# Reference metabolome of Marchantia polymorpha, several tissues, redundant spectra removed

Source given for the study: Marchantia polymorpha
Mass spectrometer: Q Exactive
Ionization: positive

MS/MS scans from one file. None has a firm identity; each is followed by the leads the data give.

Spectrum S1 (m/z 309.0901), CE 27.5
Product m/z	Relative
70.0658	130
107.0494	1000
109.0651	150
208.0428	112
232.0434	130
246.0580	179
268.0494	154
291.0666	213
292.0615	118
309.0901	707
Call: Tentative composition C14H17N2O4S+. Confidence 0.57.

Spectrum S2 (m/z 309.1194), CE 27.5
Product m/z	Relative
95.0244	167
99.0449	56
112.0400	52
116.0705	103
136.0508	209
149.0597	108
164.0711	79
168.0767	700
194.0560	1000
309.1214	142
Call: Ion C13H17N4O5+, likely [M+H]+ of C13H16N4O5; structure open. Confidence 0.83.

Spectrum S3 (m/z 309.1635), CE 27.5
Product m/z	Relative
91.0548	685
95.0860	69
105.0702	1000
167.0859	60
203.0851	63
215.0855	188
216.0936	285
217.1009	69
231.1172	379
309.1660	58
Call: Precursor loses C6H6 to 231.1172. Fragments with one fitting formula: 105.0702 C8H9+, 95.0860 C7H11+, 91.0548 C7H7+. Commonly read as 91.0548 (benzyl or tropylium), though other structures fit. Tentative formulas, best first: C24H21+, score 0.79.
